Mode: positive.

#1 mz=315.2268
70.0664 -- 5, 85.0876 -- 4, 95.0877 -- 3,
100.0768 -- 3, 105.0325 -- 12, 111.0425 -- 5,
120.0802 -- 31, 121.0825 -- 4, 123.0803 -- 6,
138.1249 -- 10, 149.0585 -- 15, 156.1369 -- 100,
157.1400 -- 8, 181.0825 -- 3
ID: Candidate ion formulas, none certain: C16H31N2O4+, score 0.26. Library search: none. RT 2.8 min.

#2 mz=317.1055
91.0534 -- 20 <C7H7+>, 105.0686 -- 67 <C8H9+>, 107.0855 -- 38 <C8H11+>,
123.0420 -- 22, 125.0579 -- 19, 131.0848 -- 100 <C10H11+>,
133.1004 -- 58 <C10H13+>, 149.0590 -- 22 <C9H9O2+>, 149.0949 -- 42 <C10H13O+>,
155.0157 -- 22 <C7H7O2S+>, 159.0784 -- 18, 177.0896 -- 55 <C11H13O2+>,
189.0736 -- 35 <C12H13S+>, 195.1015 -- 44
ID: Best ion formula, uncertain: C14H21O6S+. Another ion of the same compound would help confirm this. RT 2.9 min.

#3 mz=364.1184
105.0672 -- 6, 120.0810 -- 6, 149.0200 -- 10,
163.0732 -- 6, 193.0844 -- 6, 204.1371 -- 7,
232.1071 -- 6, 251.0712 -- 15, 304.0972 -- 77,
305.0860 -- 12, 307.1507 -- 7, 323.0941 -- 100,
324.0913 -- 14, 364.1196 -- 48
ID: Precursor loses C2H4O2 to 304.0972. Fragments with one fitting formula: 120.0810 C8H10N+. Candidate ion formulas, none certain: C16H23NNaO5S+, score 0.12; C12H23NNaO10+, score 0.09. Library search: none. RT 3.2 min.

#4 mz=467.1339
148.0514 -- 14, 153.0550 -- 14 <C8H9O3+>, 154.0606 -- 32,
181.0515 -- 31, 227.0691 -- 17 <C14H11O3+>, 238.0616 -- 27,
242.0919 -- 27, 270.0881 -- 34, 271.0953 -- 14 <C16H15O4+>,
286.0834 -- 15, 287.0906 -- 100 <C16H15O5+>, 288.0942 -- 21,
391.1176 -- 37 <C23H19O6+ loss of C2H4O3>, 467.1348 -- 25 <C25H23O9+ (precursor)>
ID: C25H23O9+; most likely C25H22O9 as [M+H]+. No structure assigned. A better scan would help confirm this. RT 4.8 min.

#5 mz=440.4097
102.0902 -- 12, 121.0615 -- 9, 123.0422 -- 22,
123.0806 -- 17, 139.0729 -- 10, 181.0826 -- 10,
197.0778 -- 8, 209.0791 -- 9, 237.1093 -- 13,
283.2629 -- 72 <C18H35O2+>, 300.2923 -- 16, 340.3212 -- 100 <C21H42NO2+>,
341.3271 -- 19, 440.4109 -- 48 <C27H54NO3+ (precursor)>
ID: Best ion formula, uncertain: C27H54NO3+. A better scan would help confirm this. RT 5.2 min.

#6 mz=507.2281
341.0905 -- 5 <C21H13N2O3+>, 342.0998 -- 12, 343.1072 -- 21 <C21H15N2O3+>,
370.0948 -- 10, 371.1019 -- 100 <C22H15N2O4+>, 372.1055 -- 27,
383.1017 -- 14 <C23H15N2O4+>, 410.1609 -- 7, 423.1335 -- 6 <C26H19N2O4+ loss of C6H12>,
438.1563 -- 14, 439.1646 -- 29 <C27H23N2O4+ loss of C5H8>, 440.1694 -- 8,
451.1660 -- 5 <C28H23N2O4+ loss of C4H8>, 507.2286 -- 7 <C32H31N2O4+ (precursor)>
ID: C32H31N2O4+; most likely C32H30N2O4 as [M+H]+. No structure assigned. RT 5.5 min.
Candidates for C32H30N2O4 [M+H]+, with the chance of each: Asterriquinone, C=CC(C)(C)n1cc(C2=C(O)C(=O)C(c3cn(C(C)(C)C=C)c4ccccc34)=C(O)C2=O)c2ccccc21, p=0.11; Demethylasterriquinone B1, C=CC(C)(C)c1[nH]c2ccccc2c1C1=C(O)C(=O)C(c2c[nH]c3c(CC=C(C)C)cccc23)=C(O)C1=O, p=0.07; C=CC(C)(C)n1cc(C2=C(O)C(=O)C(c3cc4ccccc4n3C(C)(C)C=C)=C(O)C2=O)c2ccccc21, p=0.04; isoARQ, C=CC(C)(C)n1cc(C2=C(O)C(=O)C(c3c(CC=C(C)C)[nH]c4ccccc34)=C(O)C2=O)c2ccccc21, p=0.03; something else, p=0.75

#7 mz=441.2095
123.0401 -- 100, 123.0801 -- 56, 137.0549 -- 33,
153.0878 -- 28 <C7H14NaO2+>, 165.0495 -- 28, 177.0868 -- 37 <C9H14NaO2+>,
181.0865 -- 42, 195.1024 -- 32, 209.0786 -- 61,
237.1048 -- 44, 255.1211 -- 52, 309.1637 -- 31,
311.1483 -- 31, 439.2323 -- 34
ID: C20H34NaO9+; most likely C20H34O9 as [M+Na]+. No structure assigned. A better scan would help confirm this. RT 5.6 min.

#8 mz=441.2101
97.0647 -- 45 <C6H9O+>, 119.0854 -- 42 <C9H11+>, 123.0413 -- 74,
123.0783 -- 79, 137.0585 -- 55, 137.0947 -- 44,
163.0719 -- 46 <C8H12NaO2+>, 179.0669 -- 47 <C8H12NaO3+>, 181.0841 -- 57,
237.1078 -- 100, 251.1187 -- 54, 255.1205 -- 70,
295.1488 -- 41 <C14H24NaO5+>, 439.2300 -- 48
ID: Best ion formula, uncertain: C20H34NaO9+. A better scan would help confirm this. RT 5.6 min.

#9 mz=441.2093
121.0610 -- 45 <C6H10NaO+>, 123.0408 -- 30, 123.0793 -- 32,
137.0571 -- 61, 181.0839 -- 42, 237.1098 -- 45,
237.1462 -- 30, 239.0870 -- 32 <C10H16NaO5+>, 251.1294 -- 38,
255.1177 -- 34, 311.1480 -- 29, 396.0928 -- 100,
397.0968 -- 37, 439.2350 -- 30
ID: Best ion formula, uncertain: C20H34NaO9+. A better scan would help confirm this. RT 5.6 min.

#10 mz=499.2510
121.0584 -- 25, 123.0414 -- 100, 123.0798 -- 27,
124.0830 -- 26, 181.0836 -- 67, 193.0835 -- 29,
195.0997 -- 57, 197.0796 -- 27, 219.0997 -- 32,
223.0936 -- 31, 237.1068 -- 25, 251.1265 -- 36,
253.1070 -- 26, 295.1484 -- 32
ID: No confident formula. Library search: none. RT 6.0 min.

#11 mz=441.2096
121.0628 -- 29 <C6H10NaO+>, 123.0407 -- 100, 137.0584 -- 48,
181.0828 -- 54, 193.0861 -- 31 <C11H13O3+>, 195.1004 -- 27,
197.0798 -- 41, 209.0779 -- 29, 223.0918 -- 23 <C10H16NaO4+>,
237.1086 -- 48, 237.1498 -- 30 <C14H21O3+>, 255.1212 -- 27,
311.1429 -- 26, 439.2292 -- 36
ID: C20H34NaO9+; most likely C20H34O9 as [M+Na]+. No structure assigned. A better scan would help confirm this. RT 6.2 min.

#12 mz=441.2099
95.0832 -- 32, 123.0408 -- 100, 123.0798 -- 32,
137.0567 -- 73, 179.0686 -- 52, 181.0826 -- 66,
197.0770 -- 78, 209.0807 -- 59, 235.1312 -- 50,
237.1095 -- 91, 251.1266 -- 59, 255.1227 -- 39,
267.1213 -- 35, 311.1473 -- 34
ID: C20H34NaO9+; most likely C20H34O9 as [M+Na]+. No structure assigned. A better scan would help confirm this. RT 6.4 min.

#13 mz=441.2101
121.0608 -- 38 <C6H10NaO+>, 123.0417 -- 100, 164.0799 -- 27,
179.0670 -- 28 <C8H12NaO3+>, 181.0826 -- 35, 183.0606 -- 30,
197.0791 -- 53, 211.0945 -- 26, 221.1134 -- 28 <C11H18NaO3+>,
237.1108 -- 64, 237.1452 -- 40 <C12H22NaO3+>, 251.0864 -- 28 <C11H16NaO5+>,
251.1255 -- 35, 255.1184 -- 50
ID: C20H34NaO9+; most likely C20H34O9 as [M+Na]+. No structure assigned. A better scan would help confirm this. RT 6.4 min.

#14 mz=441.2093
121.0609 -- 38 <C6H10NaO+>, 123.0409 -- 100, 137.0559 -- 37,
177.0884 -- 33 <C9H14NaO2+>, 181.0853 -- 29, 193.0807 -- 32,
195.0969 -- 34, 209.0770 -- 45, 235.1320 -- 31 <C14H19O3+>,
237.1072 -- 58, 251.1274 -- 49 <C14H19O4+>, 255.1209 -- 29,
267.1205 -- 33, 311.1457 -- 31
ID: C20H34NaO9+; most likely C20H34O9 as [M+Na]+. No structure assigned. A better scan would help confirm this. RT 6.4 min.

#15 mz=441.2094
123.0409 -- 100, 123.1146 -- 20, 137.0561 -- 37,
163.0724 -- 25 <C8H12NaO2+>, 179.1016 -- 31, 181.0818 -- 29,
183.0601 -- 28, 193.0836 -- 30 <C9H14NaO3+>, 197.0760 -- 31,
251.1259 -- 38, 255.1194 -- 34, 267.1206 -- 30,
311.1468 -- 23, 439.2299 -- 28
ID: C20H34NaO9+; most likely C20H34O9 as [M+Na]+. No structure assigned. A better scan would help confirm this. RT 6.5 min.

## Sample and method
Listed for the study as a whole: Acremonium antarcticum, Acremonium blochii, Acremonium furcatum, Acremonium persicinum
Acquired on: impact HD
Preparation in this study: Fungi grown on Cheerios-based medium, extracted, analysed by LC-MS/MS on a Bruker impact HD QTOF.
This injection: method: LC-MS/MS, Bruker impact HD; medium: Cheerios-based medium
Project: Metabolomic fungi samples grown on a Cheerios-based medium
